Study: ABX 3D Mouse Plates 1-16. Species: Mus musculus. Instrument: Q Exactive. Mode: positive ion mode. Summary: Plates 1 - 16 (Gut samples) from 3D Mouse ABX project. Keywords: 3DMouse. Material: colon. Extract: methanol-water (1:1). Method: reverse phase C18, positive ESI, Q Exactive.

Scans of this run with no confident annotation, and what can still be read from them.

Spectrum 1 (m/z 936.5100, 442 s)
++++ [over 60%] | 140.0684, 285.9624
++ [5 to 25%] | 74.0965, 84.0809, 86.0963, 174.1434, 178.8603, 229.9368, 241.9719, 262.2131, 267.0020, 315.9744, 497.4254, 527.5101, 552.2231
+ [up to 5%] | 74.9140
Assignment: Low-mass fragments fit 86.0963 C5H12N+, 84.0809 C5H10N+, 74.0965 C4H12N+. Formula: undetermined. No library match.

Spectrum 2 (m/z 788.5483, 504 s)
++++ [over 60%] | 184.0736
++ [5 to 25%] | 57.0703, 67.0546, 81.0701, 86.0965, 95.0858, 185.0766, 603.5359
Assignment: Main product ions: 603.5359 C39H71O4+, 184.0736 C5H15NO4P+. Probably PS 36:2, C42H78NO10P, as [M+H]+.

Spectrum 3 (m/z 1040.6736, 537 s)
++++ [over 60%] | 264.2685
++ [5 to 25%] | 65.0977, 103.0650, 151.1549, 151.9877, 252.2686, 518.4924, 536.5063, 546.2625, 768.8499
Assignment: Likely formula C52H97NO19 ([M+H]+, ion C52H98NO19+).
Structure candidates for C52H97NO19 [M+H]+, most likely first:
- iGb3Cer t18:0/16:1, CCCCCCC=CCCCCCCCC(=O)NC(COC1OC(CO)C(OC2OC(CO)C(O)C(OC3OC(CO)C(O)C(O)C3O)C2O)C(O)C1O)C(O)C(O)CCCCCCCCCCCCCC 0.05
- Gb3Cer t18:0/16:1, CCCCCCC=CCCCCCCCC(=O)NC(COC1OC(CO)C(OC2OC(CO)C(OC3OC(CO)C(O)C(O)C3O)C(O)C2O)C(O)C1O)C(O)C(O)CCCCCCCCCCCCCC 0.03
- CCCCCCCCCCCCCC=CC(O)C(COC1OC(CO)C(OC2OC(CO)C(O)C(OC3OC(CO)C(O)C(O)C3O)C2O)C(O)C1O)NC(=O)C(O)CCCCCCCCCCCCCC (in silico) 0.03
- not listed 0.89

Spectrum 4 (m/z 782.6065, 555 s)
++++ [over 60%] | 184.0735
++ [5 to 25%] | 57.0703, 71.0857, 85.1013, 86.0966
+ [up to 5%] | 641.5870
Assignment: Tentative composition C45H85NO7P+. This spectrum alone may not be enough to confirm it.

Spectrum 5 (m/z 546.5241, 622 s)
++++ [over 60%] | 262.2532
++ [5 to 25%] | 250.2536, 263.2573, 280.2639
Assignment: A weak lead: Cer 36:2;O2, C36H69NO3, [M+H-H2O]+.
